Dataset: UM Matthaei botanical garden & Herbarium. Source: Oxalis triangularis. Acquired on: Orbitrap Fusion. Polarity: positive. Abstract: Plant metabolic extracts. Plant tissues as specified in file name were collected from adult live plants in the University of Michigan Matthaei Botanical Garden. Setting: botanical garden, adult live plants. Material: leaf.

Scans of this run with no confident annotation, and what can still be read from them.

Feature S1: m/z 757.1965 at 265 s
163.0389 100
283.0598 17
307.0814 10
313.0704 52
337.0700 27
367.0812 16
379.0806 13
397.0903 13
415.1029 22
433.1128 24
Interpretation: [M+H]+ of C36H36O18; a weak lead is O=C(C=Cc1ccc(O)c(O)c1)OCC1OC(OC2C(c3c(O)cc4oc(-c5ccc(O)cc5)cc(=O)c4c3O)OC(CO)C(O)C2O)C(O)C(O)C1O or something close to it. (p = 0.53).
Peak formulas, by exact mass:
- 163.0389 C9H7O3+
- 283.0598 C16H11O5+
- 307.0814 C15H15O7+
- 313.0704 C17H13O6+
- 337.0700 C19H13O6+
- 367.0812 C20H15O7+
- 379.0806 C21H15O7+
- 415.1029 C21H19O9+
- 433.1128 C21H21O10+
Chance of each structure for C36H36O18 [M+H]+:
- O=C(C=Cc1ccc(O)c(O)c1)OCC1OC(OC2C(c3c(O)cc4oc(-c5ccc(O)cc5)cc(=O)c4c3O)OC(CO)C(O)C2O)C(O)C(O)C1O 0.23
- Isovitexin 7-O-(6'''-caffeoyl)-glucopyranoside, O=C(C=Cc1ccc(O)c(O)c1)OCC1OC(Oc2cc3oc(-c4ccc(O)cc4)cc(=O)c3c(O)c2C2OC(CO)C(O)C(O)C2O)C(O)C(O)C1O 0.08
- none of these 0.69

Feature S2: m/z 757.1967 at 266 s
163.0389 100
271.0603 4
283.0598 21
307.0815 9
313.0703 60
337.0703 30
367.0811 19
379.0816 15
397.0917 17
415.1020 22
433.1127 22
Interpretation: [M+H]+ of C36H36O18; a weak lead is O=C(C=Cc1ccc(O)c(O)c1)OCC1OC(OC2C(c3c(O)cc4oc(-c5ccc(O)cc5)cc(=O)c4c3O)OC(CO)C(O)C2O)C(O)C(O)C1O or something close to it. (p = 0.53).
Peak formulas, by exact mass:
- 163.0389 C9H7O3+
- 271.0603 C15H11O5+
- 283.0598 C16H11O5+
- 307.0815 C15H15O7+
- 313.0703 C17H13O6+
- 337.0703 C19H13O6+
- 367.0811 C20H15O7+
- 379.0816 C21H15O7+
- 397.0917 C21H17O8+
- 415.1020 C21H19O9+
- 433.1127 C21H21O10+
Chance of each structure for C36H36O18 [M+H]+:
- O=C(C=Cc1ccc(O)c(O)c1)OCC1OC(OC2C(c3c(O)cc4oc(-c5ccc(O)cc5)cc(=O)c4c3O)OC(CO)C(O)C2O)C(O)C(O)C1O 0.23
- Isovitexin 7-O-(6'''-caffeoyl)-glucopyranoside, O=C(C=Cc1ccc(O)c(O)c1)OCC1OC(Oc2cc3oc(-c4ccc(O)cc4)cc(=O)c3c(O)c2C2OC(CO)C(O)C(O)C2O)C(O)C(O)C1O 0.08
- none of these 0.69

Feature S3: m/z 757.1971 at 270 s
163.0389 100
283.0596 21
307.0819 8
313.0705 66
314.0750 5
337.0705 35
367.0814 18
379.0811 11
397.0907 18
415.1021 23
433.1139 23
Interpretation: [M+H]+ of C36H36O18; a weak lead is O=C(C=Cc1ccc(O)c(O)c1)OCC1OC(OC2C(c3c(O)cc4oc(-c5ccc(O)cc5)cc(=O)c4c3O)OC(CO)C(O)C2O)C(O)C(O)C1O or something close to it. Likely class: Flavonoids. (p = 0.53).
Peak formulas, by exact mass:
- 163.0389 C9H7O3+
- 283.0596 C16H11O5+
- 307.0819 C15H15O7+
- 313.0705 C17H13O6+
- 337.0705 C19H13O6+
- 367.0814 C20H15O7+
- 379.0811 C21H15O7+
- 415.1021 C21H19O9+
- 433.1139 C21H21O10+
Chance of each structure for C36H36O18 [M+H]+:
- O=C(C=Cc1ccc(O)c(O)c1)OCC1OC(OC2C(c3c(O)cc4oc(-c5ccc(O)cc5)cc(=O)c4c3O)OC(CO)C(O)C2O)C(O)C(O)C1O 0.23
- Isovitexin 7-O-(6'''-caffeoyl)-glucopyranoside, O=C(C=Cc1ccc(O)c(O)c1)OCC1OC(Oc2cc3oc(-c4ccc(O)cc4)cc(=O)c3c(O)c2C2OC(CO)C(O)C(O)C2O)C(O)C(O)C1O 0.08
- none of these 0.69

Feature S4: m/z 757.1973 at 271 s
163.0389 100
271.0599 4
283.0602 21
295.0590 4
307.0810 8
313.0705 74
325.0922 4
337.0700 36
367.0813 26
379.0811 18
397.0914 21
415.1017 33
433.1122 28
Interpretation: [M+H]+ of C36H36O18; a weak lead is O=C(C=Cc1ccc(O)c(O)c1)OCC1OC(OC2C(c3c(O)cc4oc(-c5ccc(O)cc5)cc(=O)c4c3O)OC(CO)C(O)C2O)C(O)C(O)C1O or something close to it. (p = 0.53).
Peak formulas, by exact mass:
- 163.0389 C9H7O3+
- 271.0599 C15H11O5+
- 283.0602 C16H11O5+
- 307.0810 C15H15O7+
- 313.0705 C17H13O6+
- 325.0922 C15H17O8+
- 367.0813 C20H15O7+
- 379.0811 C21H15O7+
- 397.0914 C21H17O8+
- 415.1017 C21H19O9+
- 433.1122 C21H21O10+
Chance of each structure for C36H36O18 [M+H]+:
- O=C(C=Cc1ccc(O)c(O)c1)OCC1OC(OC2C(c3c(O)cc4oc(-c5ccc(O)cc5)cc(=O)c4c3O)OC(CO)C(O)C2O)C(O)C(O)C1O 0.23
- Isovitexin 7-O-(6'''-caffeoyl)-glucopyranoside, O=C(C=Cc1ccc(O)c(O)c1)OCC1OC(Oc2cc3oc(-c4ccc(O)cc4)cc(=O)c3c(O)c2C2OC(CO)C(O)C(O)C2O)C(O)C(O)C1O 0.08
- none of these 0.69

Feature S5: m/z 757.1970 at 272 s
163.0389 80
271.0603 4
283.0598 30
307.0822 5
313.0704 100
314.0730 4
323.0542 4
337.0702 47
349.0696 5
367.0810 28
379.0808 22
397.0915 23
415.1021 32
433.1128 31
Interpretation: [M+H]+ of C36H36O18; a weak lead is O=C(C=Cc1ccc(O)c(O)c1)OCC1OC(OC2C(c3c(O)cc4oc(-c5ccc(O)cc5)cc(=O)c4c3O)OC(CO)C(O)C2O)C(O)C(O)C1O or something close to it. (p = 0.53).
Peak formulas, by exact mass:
- 163.0389 C9H7O3+
- 271.0603 C15H11O5+
- 283.0598 C16H11O5+
- 307.0822 C15H15O7+
- 313.0704 C17H13O6+
- 337.0702 C19H13O6+
- 367.0810 C20H15O7+
- 379.0808 C21H15O7+
- 397.0915 C21H17O8+
- 415.1021 C21H19O9+
- 433.1128 C21H21O10+
Chance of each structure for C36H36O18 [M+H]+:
- O=C(C=Cc1ccc(O)c(O)c1)OCC1OC(OC2C(c3c(O)cc4oc(-c5ccc(O)cc5)cc(=O)c4c3O)OC(CO)C(O)C2O)C(O)C(O)C1O 0.23
- Isovitexin 7-O-(6'''-caffeoyl)-glucopyranoside, O=C(C=Cc1ccc(O)c(O)c1)OCC1OC(Oc2cc3oc(-c4ccc(O)cc4)cc(=O)c3c(O)c2C2OC(CO)C(O)C(O)C2O)C(O)C(O)C1O 0.08
- none of these 0.69

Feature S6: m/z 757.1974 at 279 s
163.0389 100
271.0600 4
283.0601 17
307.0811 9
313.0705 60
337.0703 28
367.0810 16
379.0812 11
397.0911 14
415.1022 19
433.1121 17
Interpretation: [M+H]+ of C36H36O18; a weak lead is O=C(C=Cc1ccc(O)c(O)c1)OCC1OC(OC2C(c3c(O)cc4oc(-c5ccc(O)cc5)cc(=O)c4c3O)OC(CO)C(O)C2O)C(O)C(O)C1O or something close to it. Likely class: Flavonoids. (p = 0.53).
Peak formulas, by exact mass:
- 163.0389 C9H7O3+
- 271.0600 C15H11O5+
- 283.0601 C16H11O5+
- 307.0811 C15H15O7+
- 313.0705 C17H13O6+
- 337.0703 C19H13O6+
- 367.0810 C20H15O7+
- 379.0812 C21H15O7+
- 397.0911 C21H17O8+
- 415.1022 C21H19O9+
- 433.1121 C21H21O10+
Chance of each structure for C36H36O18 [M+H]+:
- O=C(C=Cc1ccc(O)c(O)c1)OCC1OC(OC2C(c3c(O)cc4oc(-c5ccc(O)cc5)cc(=O)c4c3O)OC(CO)C(O)C2O)C(O)C(O)C1O 0.23
- Isovitexin 7-O-(6'''-caffeoyl)-glucopyranoside, O=C(C=Cc1ccc(O)c(O)c1)OCC1OC(Oc2cc3oc(-c4ccc(O)cc4)cc(=O)c3c(O)c2C2OC(CO)C(O)C(O)C2O)C(O)C(O)C1O 0.08
- none of these 0.69

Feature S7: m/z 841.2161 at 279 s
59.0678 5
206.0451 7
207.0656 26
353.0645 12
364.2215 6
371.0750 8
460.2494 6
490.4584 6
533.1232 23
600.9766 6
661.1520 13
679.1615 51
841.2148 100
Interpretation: Composition C38H42NaO20+; not identified further. This ion alone may not settle the call.

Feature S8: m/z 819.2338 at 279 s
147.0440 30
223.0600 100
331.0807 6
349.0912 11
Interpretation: Ion formula probably C36H44NaO20+. This ion alone may not settle the call. (p = 0.51).
Peak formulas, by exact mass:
- 147.0440 C9H7O2+
- 223.0600 C11H11O5+

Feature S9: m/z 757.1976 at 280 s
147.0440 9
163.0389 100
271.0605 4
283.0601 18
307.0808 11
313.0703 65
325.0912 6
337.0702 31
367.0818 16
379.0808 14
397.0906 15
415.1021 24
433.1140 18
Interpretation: [M+H]+ of C36H36O18; a weak lead is O=C(C=Cc1ccc(O)c(O)c1)OCC1OC(OC2C(c3c(O)cc4oc(-c5ccc(O)cc5)cc(=O)c4c3O)OC(CO)C(O)C2O)C(O)C(O)C1O or something close to it. Likely class: Flavonoids. (p = 0.53).
Peak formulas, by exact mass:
- 147.0440 C9H7O2+
- 163.0389 C9H7O3+
- 271.0605 C15H11O5+
- 283.0601 C16H11O5+
- 307.0808 C15H15O7+
- 313.0703 C17H13O6+
- 325.0912 C15H17O8+
- 337.0702 C19H13O6+
- 367.0818 C20H15O7+
- 379.0808 C21H15O7+
- 415.1021 C21H19O9+
- 433.1140 C21H21O10+
Chance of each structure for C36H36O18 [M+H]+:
- O=C(C=Cc1ccc(O)c(O)c1)OCC1OC(OC2C(c3c(O)cc4oc(-c5ccc(O)cc5)cc(=O)c4c3O)OC(CO)C(O)C2O)C(O)C(O)C1O 0.23
- Isovitexin 7-O-(6'''-caffeoyl)-glucopyranoside, O=C(C=Cc1ccc(O)c(O)c1)OCC1OC(Oc2cc3oc(-c4ccc(O)cc4)cc(=O)c3c(O)c2C2OC(CO)C(O)C(O)C2O)C(O)C(O)C1O 0.08
- none of these 0.69

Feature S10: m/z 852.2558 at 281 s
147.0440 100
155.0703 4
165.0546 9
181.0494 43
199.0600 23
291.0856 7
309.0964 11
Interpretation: Likely formula C38H42O21 ([M+NH4]+, ion C38H46NO21+). Likely class: Tannins. (p = 0.87).
Peak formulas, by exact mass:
- 147.0440 C9H7O2+
- 155.0703 C8H11O3+
- 165.0546 C9H9O3+
- 181.0494 C9H9O4+
- 199.0600 C9H11O5+
- 309.0964 C15H17O7+

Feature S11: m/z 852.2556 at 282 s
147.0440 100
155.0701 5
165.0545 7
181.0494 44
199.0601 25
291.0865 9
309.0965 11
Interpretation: Likely formula C38H42O21 ([M+NH4]+, ion C38H46NO21+). (p = 0.87).
Peak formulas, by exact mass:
- 147.0440 C9H7O2+
- 155.0701 C8H11O3+
- 165.0545 C9H9O3+
- 181.0494 C9H9O4+
- 199.0601 C9H11O5+
- 291.0865 C15H15O6+
- 309.0965 C15H17O7+

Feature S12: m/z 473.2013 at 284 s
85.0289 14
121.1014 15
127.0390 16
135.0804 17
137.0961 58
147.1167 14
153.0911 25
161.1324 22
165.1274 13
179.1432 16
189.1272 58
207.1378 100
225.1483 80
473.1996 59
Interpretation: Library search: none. Ranked ion formulas (unconfirmed): C22H33O11+ 0.89. The first would be C22H32O11 as [M+H]+. Assuming C22H33O11+: peaks explained: 225.1483 C13H21O3+, 207.1378 C13H19O2+, 189.1272 C13H17O+, 179.1432 C12H19O+, 165.1274 C11H17O+, 161.1324 C12H17+, 153.0911 C9H13O2+, 147.1167 C11H15+, 137.0961 C9H13O+, 135.0804 C9H11O+, 127.0390 C6H7O3+, 121.1014 C9H13+, 85.0289 C4H5O2+.

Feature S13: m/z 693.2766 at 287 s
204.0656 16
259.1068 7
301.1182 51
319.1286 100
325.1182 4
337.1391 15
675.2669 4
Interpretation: Likely formula C35H40N4O11 ([M+H]+, ion C35H41N4O11+). (p = 0.74).
Peak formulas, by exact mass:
- 204.0656 C11H10NO3+
- 301.1182 C16H17N2O4+
- 319.1286 C16H19N2O5+
- 325.1182 C18H17N2O4+
- 337.1391 C16H21N2O6+
- 675.2669 C35H39N4O10+ (loss of H2O)
Chance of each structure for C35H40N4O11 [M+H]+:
- COC(=O)C1C(=O)c2c([nH]c(Cc3[nH]c(C=O)c(C)c3CCO)c2C)C1c1[nH]c(C=C2NC(=O)C(C(O)CO)=C2CO)c(C)c1CCC(=O)O (in silico) 0.11
- none of these 0.89

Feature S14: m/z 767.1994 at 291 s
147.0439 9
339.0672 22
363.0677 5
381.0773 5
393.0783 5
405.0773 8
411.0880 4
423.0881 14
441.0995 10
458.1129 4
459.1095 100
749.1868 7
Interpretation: Ion formula probably C34H39O20+. This scan alone may not settle the call.

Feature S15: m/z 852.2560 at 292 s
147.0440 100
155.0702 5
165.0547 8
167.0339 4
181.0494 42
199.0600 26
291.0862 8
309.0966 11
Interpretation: Likely formula C38H42O21 ([M+NH4]+, ion C38H46NO21+). Likely class: Tannins. (p = 0.87).
Peak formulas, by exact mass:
- 147.0440 C9H7O2+
- 155.0702 C8H11O3+
- 165.0547 C9H9O3+
- 167.0339 C8H7O4+
- 181.0494 C9H9O4+
- 199.0600 C9H11O5+
- 291.0862 C15H15O6+
- 309.0966 C15H17O7+

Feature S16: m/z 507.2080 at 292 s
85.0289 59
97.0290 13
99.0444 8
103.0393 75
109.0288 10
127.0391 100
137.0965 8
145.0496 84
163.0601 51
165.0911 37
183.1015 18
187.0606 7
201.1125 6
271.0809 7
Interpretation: Likely formula C22H34O13 ([M+H]+, ion C22H35O13+). Likely class: Saccharolipids. (p = 0.84).
Peak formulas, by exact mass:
- 85.0289 C4H5O2+
- 97.0290 C5H5O2+
- 99.0444 C5H7O2+
- 103.0393 C4H7O3+
- 109.0288 C6H5O2+
- 127.0391 C6H7O3+
- 137.0965 C9H13O+
- 145.0496 C6H9O4+
- 163.0601 C6H11O5+
- 165.0911 C10H13O2+
- 183.1015 C10H15O3+
- 187.0606 C8H11O5+
- 201.1125 C10H17O4+
- 271.0809 C12H15O7+

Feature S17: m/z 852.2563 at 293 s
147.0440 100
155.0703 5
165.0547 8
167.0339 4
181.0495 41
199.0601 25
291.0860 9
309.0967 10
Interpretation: Likely formula C38H42O21 ([M+NH4]+, ion C38H46NO21+). Likely class: Tannins. (p = 0.87).
Peak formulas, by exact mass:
- 147.0440 C9H7O2+
- 155.0703 C8H11O3+
- 165.0547 C9H9O3+
- 167.0339 C8H7O4+
- 181.0495 C9H9O4+
- 199.0601 C9H11O5+
- 291.0860 C15H15O6+
- 309.0967 C15H17O7+

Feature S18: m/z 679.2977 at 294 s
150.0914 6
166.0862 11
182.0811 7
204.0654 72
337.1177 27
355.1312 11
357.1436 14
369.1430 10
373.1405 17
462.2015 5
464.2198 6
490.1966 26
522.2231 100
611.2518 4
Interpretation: Likely formula C35H42N4O10 ([M+H]+, ion C35H43N4O10+). Likely class: Tetrapyrroles and derivatives. (p = 0.88).
Peak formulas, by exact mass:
- 150.0914 C9H12NO+
- 166.0862 C9H12NO2+
- 182.0811 C9H12NO3+
- 204.0654 C11H10NO3+
- 337.1177 C19H17N2O4+
- 355.1312 C19H19N2O5+
- 357.1436 C16H23NO8+•
- 373.1405 C19H21N2O6+
- 464.2198 C26H30N3O5+
- 522.2231 C28H32N3O7+
- 611.2518 C34H35N4O7+ (loss of CH8O3)
Chance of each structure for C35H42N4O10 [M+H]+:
- Hv-NCC-1, COC(=O)C1C(=O)c2c([nH]c(Cc3[nH]c(C=O)c(C)c3CCO)c2C)C1c1[nH]c(CC2NC(=O)C(C(O)CO)=C2C)c(C)c1CCC(=O)O 0.48
- none of these 0.52

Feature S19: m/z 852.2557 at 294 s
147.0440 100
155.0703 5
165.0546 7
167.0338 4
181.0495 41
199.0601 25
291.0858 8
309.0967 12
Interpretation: Likely formula C38H42O21 ([M+NH4]+, ion C38H46NO21+). (p = 0.87).
Peak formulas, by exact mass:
- 147.0440 C9H7O2+
- 155.0703 C8H11O3+
- 165.0546 C9H9O3+
- 167.0338 C8H7O4+
- 181.0495 C9H9O4+
- 199.0601 C9H11O5+
- 291.0858 C15H15O6+
- 309.0967 C15H17O7+

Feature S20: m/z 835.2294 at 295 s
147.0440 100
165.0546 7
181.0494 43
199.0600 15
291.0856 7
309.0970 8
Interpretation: Likely formula C36H44O21 ([M+Na]+, ion C36H44NaO21+). This scan alone may not settle the call. (p = 0.72).
Peak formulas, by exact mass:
- 147.0440 C9H7O2+
- 165.0546 C9H9O3+
- 181.0494 C9H9O4+
- 199.0600 C9H11O5+
- 291.0856 C13H16NaO6+
- 309.0970 C15H17O7+
Chance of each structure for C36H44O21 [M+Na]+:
- COc1cc(O)c2c(=O)c(OC3OC(COC4OC(C)C(OC(C)=O)C(OC5OC(C)C(O)C(O)C5O)C4O)C(O)C(O)C3O)c(-c3ccc(O)c(O)c3)oc2c1 0.14
- none of these 0.86

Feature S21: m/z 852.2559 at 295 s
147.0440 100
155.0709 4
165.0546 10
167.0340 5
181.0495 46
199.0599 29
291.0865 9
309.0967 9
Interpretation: Likely formula C38H42O21 ([M+NH4]+, ion C38H46NO21+). Likely class: Tannins. (p = 0.87).
Peak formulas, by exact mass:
- 147.0440 C9H7O2+
- 155.0709 C8H11O3+
- 165.0546 C9H9O3+
- 167.0340 C8H7O4+
- 181.0495 C9H9O4+
- 199.0599 C9H11O5+
- 291.0865 C15H15O6+
- 309.0967 C15H17O7+

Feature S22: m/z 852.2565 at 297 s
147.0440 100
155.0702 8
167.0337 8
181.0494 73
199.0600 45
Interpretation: Likely formula C38H42O21 ([M+NH4]+, ion C38H46NO21+). (p = 0.87).
Peak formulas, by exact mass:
- 147.0440 C9H7O2+
- 155.0702 C8H11O3+
- 167.0337 C8H7O4+
- 181.0494 C9H9O4+
- 199.0600 C9H11O5+

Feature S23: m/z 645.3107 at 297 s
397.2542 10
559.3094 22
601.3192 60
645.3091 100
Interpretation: Ion formula probably C29H50NaO14+. This scan alone may not settle the call. (p = 0.71).
Peak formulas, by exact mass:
- 559.3094 C26H48NaO11+ (loss of C3H2O3)
- 601.3192 C28H50NaO12+ (loss of CO2)
- 645.3091 C29H50NaO14+ precursor

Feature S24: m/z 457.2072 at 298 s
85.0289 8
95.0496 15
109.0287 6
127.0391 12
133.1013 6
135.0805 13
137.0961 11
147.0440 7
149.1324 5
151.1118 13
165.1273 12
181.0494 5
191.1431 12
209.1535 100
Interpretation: Likely formula C22H32O10 ([M+H]+, ion C22H33O10+). (p = 0.89).
Peak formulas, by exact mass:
- 85.0289 C4H5O2+
- 95.0496 C6H7O+
- 109.0287 C6H5O2+
- 127.0391 C6H7O3+
- 133.1013 C10H13+
- 135.0805 C9H11O+
- 137.0961 C9H13O+
- 147.0440 C9H7O2+
- 149.1324 C11H17+
- 151.1118 C10H15O+
- 165.1273 C11H17O+
- 181.0494 C9H9O4+
- 191.1431 C13H19O+
- 209.1535 C13H21O2+
Chance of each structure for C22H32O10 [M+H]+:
- CC1=CC(=O)CC(C)(C)C1C=CC(C)OC1OC(COC(=O)CC(=O)O)C(O)C(O)C1O (in silico) 0.15
- none of these 0.85

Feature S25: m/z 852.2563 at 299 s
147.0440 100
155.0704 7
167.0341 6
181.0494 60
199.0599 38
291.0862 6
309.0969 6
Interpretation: Likely formula C38H42O21 ([M+NH4]+, ion C38H46NO21+). (p = 0.87).
Peak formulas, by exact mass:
- 147.0440 C9H7O2+
- 155.0704 C8H11O3+
- 167.0341 C8H7O4+
- 181.0494 C9H9O4+
- 199.0599 C9H11O5+
- 291.0862 C15H15O6+
- 309.0969 C15H17O7+

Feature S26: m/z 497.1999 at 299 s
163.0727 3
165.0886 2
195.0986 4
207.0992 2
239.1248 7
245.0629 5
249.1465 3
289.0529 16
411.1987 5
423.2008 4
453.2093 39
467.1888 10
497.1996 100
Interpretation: Ion formula probably C22H34NaO11+. This ion alone may not settle the call. (p = 0.71).
Peak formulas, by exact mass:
- 163.0727 C8H12NaO2+
- 165.0886 C8H14NaO2+
- 207.0992 C10H16NaO3+
- 245.0629 C8H14NaO7+
- 249.1465 C13H22NaO3+
- 289.0529 C9H14NaO9+
- 411.1987 C19H32NaO8+ (loss of C3H2O3)
- 423.2008 C20H32NaO8+ (loss of C2H2O3)
- 453.2093 C21H34NaO9+ (loss of CO2)
- 467.1888 C21H32NaO10+ (loss of CH2O)
- 497.1996 C22H34NaO11+ precursor

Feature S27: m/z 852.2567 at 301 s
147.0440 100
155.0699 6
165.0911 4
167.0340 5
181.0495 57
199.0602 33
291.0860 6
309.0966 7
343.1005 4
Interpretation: Likely formula C38H42O21 ([M+NH4]+, ion C38H46NO21+). Likely class: Tannins. (p = 0.87).
Peak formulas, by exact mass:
- 147.0440 C9H7O2+
- 155.0699 C8H11O3+
- 165.0911 C10H13O2+
- 167.0340 C8H7O4+
- 181.0495 C9H9O4+
- 199.0602 C9H11O5+
- 291.0860 C15H15O6+
- 309.0966 C15H17O7+

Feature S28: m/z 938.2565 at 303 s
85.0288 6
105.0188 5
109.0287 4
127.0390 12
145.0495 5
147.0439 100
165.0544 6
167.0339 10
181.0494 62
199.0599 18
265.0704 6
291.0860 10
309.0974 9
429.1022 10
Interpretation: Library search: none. No formula scored well. Fragments with one fitting formula: 105.0188 C3H5O4+, 85.0288 C4H5O2+.

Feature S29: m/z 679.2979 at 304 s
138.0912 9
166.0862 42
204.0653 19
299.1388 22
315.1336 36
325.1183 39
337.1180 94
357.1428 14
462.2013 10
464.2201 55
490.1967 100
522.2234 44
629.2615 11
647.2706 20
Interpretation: Tentatively Hv-NCC-1, COC(=O)C1C(=O)c2c([nH]c(Cc3[nH]c(C=O)c(C)c3CCO)c2C)C1c1[nH]c(CC2NC(=O)C(C(O)CO)=C2C)c(C)c1CCC(=O)O (C35H42N4O10, [M+H]+). Likely class: Tetrapyrroles and derivatives. (p = 0.66).
Peak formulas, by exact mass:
- 138.0912 C8H12NO+
- 166.0862 C9H12NO2+
- 204.0653 C11H10NO3+
- 299.1388 C17H19N2O3+
- 315.1336 C17H19N2O4+
- 325.1183 C18H17N2O4+
- 337.1180 C19H17N2O4+
- 464.2201 C26H30N3O5+
- 490.1967 C27H28N3O6+
- 522.2234 C28H32N3O7+
- 629.2615 C34H37N4O8+ (loss of CH6O2)
- 647.2706 C34H39N4O9+ (loss of CH4O)
Chance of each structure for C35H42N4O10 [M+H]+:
- Hv-NCC-1, COC(=O)C1C(=O)c2c([nH]c(Cc3[nH]c(C=O)c(C)c3CCO)c2C)C1c1[nH]c(CC2NC(=O)C(C(O)CO)=C2C)c(C)c1CCC(=O)O 0.66
- none of these 0.34
